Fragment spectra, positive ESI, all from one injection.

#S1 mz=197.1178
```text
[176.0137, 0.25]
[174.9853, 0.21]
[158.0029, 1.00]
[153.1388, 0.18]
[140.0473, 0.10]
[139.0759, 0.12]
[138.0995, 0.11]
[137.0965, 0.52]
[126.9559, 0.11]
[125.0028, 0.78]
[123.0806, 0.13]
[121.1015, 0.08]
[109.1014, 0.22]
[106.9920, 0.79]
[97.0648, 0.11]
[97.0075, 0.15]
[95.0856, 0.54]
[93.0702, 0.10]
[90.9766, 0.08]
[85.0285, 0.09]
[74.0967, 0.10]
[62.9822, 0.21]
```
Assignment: Ion formula C11H17O3+; adduct and structure open. A better scan would help confirm this. Much of the strong signal is not assigned to this ion. RT = 187 s

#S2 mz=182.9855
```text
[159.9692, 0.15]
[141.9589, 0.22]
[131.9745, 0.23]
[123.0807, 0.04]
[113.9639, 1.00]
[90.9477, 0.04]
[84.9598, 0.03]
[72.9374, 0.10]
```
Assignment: Likely inorganic or metal-containing ion. Estimated probability 0.80. RT = 180 s

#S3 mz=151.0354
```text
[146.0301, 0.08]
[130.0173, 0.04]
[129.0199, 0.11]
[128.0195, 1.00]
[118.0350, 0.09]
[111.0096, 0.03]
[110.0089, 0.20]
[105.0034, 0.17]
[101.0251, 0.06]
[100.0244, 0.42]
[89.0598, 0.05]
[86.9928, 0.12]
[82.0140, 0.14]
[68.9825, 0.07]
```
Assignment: Probably not a sample metabolite as such: magnesium adduct ion, MgC5H7N2O2+. Estimated probability 0.79. RT = 181 s

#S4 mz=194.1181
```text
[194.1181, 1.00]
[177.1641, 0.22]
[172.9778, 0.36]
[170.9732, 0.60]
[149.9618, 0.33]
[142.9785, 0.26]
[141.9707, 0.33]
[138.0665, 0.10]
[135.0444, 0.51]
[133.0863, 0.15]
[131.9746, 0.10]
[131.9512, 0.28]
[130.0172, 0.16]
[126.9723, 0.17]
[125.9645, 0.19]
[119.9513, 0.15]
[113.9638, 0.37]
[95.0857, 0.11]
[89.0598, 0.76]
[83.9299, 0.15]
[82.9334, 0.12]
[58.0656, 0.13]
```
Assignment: Ion formula probably C11H16NO2+. A better scan would help confirm this. Much of the strong signal is not assigned to this ion. RT = 181 s

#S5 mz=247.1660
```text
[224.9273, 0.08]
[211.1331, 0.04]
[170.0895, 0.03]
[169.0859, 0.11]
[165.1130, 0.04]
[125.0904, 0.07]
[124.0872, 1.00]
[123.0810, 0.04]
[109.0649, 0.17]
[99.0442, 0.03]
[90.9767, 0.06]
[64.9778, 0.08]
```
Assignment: Ion formula probably C12H19N6+. A better scan would help confirm this. Estimated probability 0.83. RT = 177 s.
Annotated peaks: 124.0872 C6H10N3+ (C6H9N3 lost)

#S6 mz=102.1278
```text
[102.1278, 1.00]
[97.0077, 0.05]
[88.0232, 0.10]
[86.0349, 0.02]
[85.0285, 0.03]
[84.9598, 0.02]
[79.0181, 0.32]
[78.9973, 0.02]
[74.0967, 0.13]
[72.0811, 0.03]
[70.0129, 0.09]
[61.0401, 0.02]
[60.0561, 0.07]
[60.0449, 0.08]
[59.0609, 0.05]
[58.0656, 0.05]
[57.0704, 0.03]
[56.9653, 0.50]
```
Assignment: Ion formula probably C6H16N+. RT = 170 s

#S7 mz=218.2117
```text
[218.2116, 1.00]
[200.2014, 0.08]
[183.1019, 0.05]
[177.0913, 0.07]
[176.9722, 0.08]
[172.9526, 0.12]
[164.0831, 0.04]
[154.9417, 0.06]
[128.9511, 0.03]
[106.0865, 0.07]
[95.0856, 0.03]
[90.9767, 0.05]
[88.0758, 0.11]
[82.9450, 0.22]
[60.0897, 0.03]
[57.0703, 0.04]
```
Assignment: Ion formula C12H28NO2+; adduct and structure open. RT = 183 s

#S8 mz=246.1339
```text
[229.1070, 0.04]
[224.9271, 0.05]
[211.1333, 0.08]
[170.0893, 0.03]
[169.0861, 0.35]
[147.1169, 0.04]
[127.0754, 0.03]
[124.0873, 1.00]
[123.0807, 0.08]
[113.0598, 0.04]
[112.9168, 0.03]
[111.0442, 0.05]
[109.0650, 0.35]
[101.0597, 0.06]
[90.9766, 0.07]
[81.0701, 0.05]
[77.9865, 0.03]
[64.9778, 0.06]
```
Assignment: Likely formula C11H16O5 ([M+NH4]+, ion C11H20NO5+). RT = 173 s

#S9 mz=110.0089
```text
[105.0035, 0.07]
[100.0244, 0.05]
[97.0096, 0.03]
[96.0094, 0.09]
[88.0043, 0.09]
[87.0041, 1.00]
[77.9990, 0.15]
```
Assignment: Probably not a sample metabolite as such: magnesium adduct ion, MgC3H4NO2+. Estimated probability 0.94. RT = 170 s

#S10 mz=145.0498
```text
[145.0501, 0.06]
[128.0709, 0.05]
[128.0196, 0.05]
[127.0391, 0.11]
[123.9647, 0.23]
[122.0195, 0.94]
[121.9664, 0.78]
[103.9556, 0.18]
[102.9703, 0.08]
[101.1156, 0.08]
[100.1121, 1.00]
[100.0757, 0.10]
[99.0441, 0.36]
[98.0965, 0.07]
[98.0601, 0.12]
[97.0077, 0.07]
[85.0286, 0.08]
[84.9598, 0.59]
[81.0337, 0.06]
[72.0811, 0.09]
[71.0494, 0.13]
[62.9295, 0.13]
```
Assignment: Ion formula C6H9O4+; adduct and structure open. Much of the strong signal is not assigned to this ion. RT = 173 s

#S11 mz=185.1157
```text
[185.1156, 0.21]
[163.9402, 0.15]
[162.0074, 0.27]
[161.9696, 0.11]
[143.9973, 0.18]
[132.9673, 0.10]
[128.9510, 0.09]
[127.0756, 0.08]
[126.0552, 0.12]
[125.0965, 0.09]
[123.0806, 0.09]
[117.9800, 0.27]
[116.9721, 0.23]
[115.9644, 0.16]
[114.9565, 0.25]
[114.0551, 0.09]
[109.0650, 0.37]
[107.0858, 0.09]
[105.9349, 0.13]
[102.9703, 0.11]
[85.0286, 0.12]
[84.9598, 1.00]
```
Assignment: By mass alone: 127.0756 C7H11O2+, 126.0552 C6H8NO2+, 125.0965 C8H13O+, 123.0806 C8H11O+, 114.0551 C5H8NO2+, 109.0650 C7H9O+, 107.0858 C8H11+, 85.0286 C4H5O2+. RT = 169 s

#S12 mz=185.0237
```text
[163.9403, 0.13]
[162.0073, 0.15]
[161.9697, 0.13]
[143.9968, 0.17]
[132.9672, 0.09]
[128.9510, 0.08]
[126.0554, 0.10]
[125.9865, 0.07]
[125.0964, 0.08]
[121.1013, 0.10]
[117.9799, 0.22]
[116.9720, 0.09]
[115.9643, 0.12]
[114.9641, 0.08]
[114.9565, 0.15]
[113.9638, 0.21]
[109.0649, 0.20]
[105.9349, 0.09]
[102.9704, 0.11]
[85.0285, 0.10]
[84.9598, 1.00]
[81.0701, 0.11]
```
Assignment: Likely inorganic or metal-containing ion. Estimated probability 0.80. RT = 177 s

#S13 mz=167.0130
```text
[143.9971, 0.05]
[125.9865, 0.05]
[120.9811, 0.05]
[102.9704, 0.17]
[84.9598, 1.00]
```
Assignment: Likely inorganic or metal-containing ion. Estimated probability 0.80. RT = 183 s

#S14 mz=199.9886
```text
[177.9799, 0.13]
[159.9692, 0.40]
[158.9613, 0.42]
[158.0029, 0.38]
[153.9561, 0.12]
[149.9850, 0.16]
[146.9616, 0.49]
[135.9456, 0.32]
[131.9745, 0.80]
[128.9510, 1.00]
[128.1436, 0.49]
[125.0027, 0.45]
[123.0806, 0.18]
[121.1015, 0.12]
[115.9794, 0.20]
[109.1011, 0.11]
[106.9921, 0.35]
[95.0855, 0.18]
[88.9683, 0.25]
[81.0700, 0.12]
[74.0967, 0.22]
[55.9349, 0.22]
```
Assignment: Likely inorganic or metal-containing ion. Estimated probability 0.80. RT = 189 s

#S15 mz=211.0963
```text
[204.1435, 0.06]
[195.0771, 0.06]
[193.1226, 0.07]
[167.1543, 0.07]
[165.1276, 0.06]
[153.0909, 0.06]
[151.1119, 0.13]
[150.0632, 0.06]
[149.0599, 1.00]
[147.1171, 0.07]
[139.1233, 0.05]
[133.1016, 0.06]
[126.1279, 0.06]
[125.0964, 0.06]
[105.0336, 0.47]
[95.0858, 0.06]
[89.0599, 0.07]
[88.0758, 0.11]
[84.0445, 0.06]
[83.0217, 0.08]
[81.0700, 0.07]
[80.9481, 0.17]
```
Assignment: Likely formula C11H14O4 ([M+H]+, ion C11H15O4+). Estimated probability 0.80. RT = 178 s.
Annotated peaks: 81.0700 C6H9+ (C5H6O4 lost); 89.0599 C4H9O2+ (C7H6O2 lost); 95.0858 C7H11+ (C4H4O4 lost); 105.0336 C7H5O+ (C4H10O3 lost); 125.0964 C8H13O+ (C3H2O3 lost); 133.1016 C10H13+ (CH2O4 lost); 149.0599 C9H9O2+ (C2H6O2 lost); 153.0909 C9H13O2+ (C2H2O2 lost)
Ranked candidates for C11H14O4 [M+H]+: 2-(2-Hydroxyethoxy)ethyl benzoate, O=C(OCCOCCO)c1ccccc1: 20%; something else: 80%

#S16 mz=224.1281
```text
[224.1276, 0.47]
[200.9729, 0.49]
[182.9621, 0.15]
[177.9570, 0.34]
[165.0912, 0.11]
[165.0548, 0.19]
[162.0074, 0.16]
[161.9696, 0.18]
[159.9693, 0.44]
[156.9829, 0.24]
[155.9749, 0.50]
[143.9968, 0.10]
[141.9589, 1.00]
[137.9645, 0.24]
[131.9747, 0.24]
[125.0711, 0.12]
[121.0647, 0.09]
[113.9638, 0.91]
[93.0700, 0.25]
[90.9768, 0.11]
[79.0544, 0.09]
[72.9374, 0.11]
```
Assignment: Ion formula C12H18NO3+; adduct and structure open. A better scan would help confirm this. Much of the strong signal is not assigned to this ion. RT = 173 s

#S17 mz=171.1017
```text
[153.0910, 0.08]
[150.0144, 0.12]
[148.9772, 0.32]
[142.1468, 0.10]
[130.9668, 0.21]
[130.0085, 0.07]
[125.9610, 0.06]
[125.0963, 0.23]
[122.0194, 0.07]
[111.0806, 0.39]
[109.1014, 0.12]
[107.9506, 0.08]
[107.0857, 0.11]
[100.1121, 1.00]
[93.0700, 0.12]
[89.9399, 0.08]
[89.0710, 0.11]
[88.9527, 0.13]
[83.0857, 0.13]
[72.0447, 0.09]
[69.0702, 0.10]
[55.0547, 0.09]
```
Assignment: Likely formula C9H14O3 ([M+H]+, ion C9H15O3+). Much of the strong signal is not assigned to this ion. RT = 165 s

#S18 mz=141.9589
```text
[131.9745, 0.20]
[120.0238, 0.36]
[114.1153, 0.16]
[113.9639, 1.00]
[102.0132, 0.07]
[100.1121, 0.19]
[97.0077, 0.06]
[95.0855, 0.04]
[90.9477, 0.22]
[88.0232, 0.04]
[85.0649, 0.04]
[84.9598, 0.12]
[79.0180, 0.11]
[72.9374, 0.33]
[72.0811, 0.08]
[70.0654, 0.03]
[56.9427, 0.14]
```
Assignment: Likely inorganic or metal-containing ion. Estimated probability 0.80. RT = 184 s

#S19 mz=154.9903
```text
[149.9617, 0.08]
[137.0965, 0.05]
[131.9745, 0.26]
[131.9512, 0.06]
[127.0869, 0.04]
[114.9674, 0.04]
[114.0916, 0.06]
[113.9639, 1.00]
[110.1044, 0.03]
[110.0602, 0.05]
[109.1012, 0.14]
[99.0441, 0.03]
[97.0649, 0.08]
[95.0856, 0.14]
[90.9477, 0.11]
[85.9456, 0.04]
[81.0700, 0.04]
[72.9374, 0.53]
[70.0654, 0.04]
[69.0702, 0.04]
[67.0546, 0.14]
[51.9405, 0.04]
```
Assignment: Probably not a sample metabolite as such: iron adduct ion, FeC4H7N2O+. Estimated probability 0.96. RT = 193 s

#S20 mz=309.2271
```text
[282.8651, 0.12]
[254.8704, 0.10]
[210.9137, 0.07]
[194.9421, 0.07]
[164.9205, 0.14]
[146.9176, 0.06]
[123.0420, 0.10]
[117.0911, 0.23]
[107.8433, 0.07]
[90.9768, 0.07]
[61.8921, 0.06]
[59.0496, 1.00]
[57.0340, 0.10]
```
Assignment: Likely formula C15H32O6 ([M+H]+, ion C15H33O6+). A better scan would help confirm this. Estimated probability 0.92. RT = 187 s.
Annotated peaks: 57.0340 C3H5O+; 59.0496 C3H7O+; 117.0911 C6H13O2+ (C9H20O4 lost)

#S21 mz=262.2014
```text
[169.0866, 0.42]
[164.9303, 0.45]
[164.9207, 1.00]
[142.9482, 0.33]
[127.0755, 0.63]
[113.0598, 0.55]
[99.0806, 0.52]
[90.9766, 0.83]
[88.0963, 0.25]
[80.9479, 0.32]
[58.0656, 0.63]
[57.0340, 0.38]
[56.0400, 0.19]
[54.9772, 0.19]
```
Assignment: Ion formula probably C13H28NO4+. A better scan would help confirm this. RT = 184 s

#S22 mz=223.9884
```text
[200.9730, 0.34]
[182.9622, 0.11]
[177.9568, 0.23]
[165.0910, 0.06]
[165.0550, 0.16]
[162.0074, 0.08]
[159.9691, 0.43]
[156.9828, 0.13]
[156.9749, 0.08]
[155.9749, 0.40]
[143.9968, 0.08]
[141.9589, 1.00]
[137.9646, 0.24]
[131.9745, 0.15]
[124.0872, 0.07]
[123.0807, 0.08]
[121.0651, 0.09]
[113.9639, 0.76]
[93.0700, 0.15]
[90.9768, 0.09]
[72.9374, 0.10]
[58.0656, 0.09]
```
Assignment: Likely inorganic or metal-containing ion. Estimated probability 0.80. RT = 170 s

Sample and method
Sample: a blank or control run
MassIVE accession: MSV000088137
